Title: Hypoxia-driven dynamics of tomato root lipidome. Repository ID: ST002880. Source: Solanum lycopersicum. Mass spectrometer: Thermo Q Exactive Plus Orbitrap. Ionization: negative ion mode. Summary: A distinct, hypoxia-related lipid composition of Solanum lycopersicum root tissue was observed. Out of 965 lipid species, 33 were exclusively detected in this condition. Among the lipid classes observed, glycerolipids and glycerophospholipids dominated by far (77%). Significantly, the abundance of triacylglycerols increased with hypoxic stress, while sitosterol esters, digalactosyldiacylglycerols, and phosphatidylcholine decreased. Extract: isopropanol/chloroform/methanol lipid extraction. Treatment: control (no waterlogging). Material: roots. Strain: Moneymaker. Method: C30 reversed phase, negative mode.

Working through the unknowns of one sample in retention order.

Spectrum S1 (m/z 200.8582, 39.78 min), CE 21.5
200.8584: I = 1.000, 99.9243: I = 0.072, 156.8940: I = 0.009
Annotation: Reads as inorganic or metal-containing ion. A better scan would help confirm this. Confidence 0.78.

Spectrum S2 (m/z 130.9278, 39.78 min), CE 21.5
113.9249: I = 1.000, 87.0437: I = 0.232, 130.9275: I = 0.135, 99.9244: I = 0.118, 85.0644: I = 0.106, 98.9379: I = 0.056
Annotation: Reads as inorganic or metal-containing ion. Confidence 0.80.

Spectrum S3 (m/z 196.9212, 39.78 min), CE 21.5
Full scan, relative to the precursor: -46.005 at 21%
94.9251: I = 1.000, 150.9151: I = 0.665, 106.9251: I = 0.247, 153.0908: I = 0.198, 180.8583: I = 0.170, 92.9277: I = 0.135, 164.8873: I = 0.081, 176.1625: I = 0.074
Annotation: Reads as inorganic or metal-containing ion. Confidence 0.80.

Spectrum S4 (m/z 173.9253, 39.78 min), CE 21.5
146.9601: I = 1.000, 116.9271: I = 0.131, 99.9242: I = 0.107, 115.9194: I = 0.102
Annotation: Reads as inorganic or metal-containing ion. Confidence 0.80.

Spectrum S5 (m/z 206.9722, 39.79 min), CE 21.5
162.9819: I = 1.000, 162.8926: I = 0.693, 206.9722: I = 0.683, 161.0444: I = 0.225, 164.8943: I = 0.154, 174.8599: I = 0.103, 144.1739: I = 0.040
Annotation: Reads as inorganic or metal-containing ion. Confidence 0.80. The spectrum may be mixed.

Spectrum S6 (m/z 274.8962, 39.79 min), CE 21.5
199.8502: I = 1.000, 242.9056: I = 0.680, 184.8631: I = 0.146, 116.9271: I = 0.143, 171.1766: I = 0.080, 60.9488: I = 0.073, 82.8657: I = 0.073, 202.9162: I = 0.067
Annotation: Reads as inorganic or metal-containing ion. Confidence 0.80.

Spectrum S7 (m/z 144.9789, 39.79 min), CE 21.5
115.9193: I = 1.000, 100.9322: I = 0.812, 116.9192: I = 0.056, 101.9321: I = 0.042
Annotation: Reads as inorganic or metal-containing ion. Confidence 0.80. The spectrum may be mixed.

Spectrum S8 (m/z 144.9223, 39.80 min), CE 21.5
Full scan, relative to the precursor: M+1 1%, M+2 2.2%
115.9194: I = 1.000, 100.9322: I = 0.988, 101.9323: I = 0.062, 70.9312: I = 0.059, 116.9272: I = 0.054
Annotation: Reads as inorganic or metal-containing ion. Confidence 0.80.

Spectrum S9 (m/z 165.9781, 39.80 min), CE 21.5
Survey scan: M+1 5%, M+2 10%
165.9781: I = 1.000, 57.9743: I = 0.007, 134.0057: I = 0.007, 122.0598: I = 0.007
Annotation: Reads as inorganic or metal-containing ion. A better scan would help confirm this. Confidence 0.78.

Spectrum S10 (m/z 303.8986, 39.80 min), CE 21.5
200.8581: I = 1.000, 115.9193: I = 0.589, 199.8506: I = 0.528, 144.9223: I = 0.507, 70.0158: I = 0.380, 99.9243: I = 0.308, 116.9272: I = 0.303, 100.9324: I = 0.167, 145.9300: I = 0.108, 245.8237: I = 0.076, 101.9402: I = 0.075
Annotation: Reads as inorganic or metal-containing ion. Confidence 0.80.

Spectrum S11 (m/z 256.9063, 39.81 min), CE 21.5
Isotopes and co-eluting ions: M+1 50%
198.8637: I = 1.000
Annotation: Not annotated.

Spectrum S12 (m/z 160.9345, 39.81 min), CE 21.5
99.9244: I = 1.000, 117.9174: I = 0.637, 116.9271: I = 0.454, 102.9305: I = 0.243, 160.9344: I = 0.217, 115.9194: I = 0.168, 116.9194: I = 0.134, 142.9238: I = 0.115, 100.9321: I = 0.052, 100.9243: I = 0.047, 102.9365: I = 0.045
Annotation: Reads as inorganic or metal-containing ion. Confidence 0.80. The spectrum may be mixed.

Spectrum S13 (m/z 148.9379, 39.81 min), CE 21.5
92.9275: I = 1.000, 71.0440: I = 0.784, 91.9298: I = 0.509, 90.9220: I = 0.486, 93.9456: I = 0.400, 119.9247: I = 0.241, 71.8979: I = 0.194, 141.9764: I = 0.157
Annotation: Reads as inorganic or metal-containing ion. Confidence 0.80. The spectrum may be mixed.

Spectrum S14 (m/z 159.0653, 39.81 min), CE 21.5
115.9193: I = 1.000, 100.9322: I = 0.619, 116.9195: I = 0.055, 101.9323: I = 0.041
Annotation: Reads as inorganic or metal-containing ion. Confidence 0.80. The spectrum may be mixed.

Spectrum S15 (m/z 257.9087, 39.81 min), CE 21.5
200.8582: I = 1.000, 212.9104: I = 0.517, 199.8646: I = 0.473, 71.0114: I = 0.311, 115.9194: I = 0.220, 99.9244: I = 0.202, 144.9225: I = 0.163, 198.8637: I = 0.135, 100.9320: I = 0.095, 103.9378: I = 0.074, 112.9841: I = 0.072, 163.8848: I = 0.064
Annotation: Reads as inorganic or metal-containing ion. Confidence 0.80.
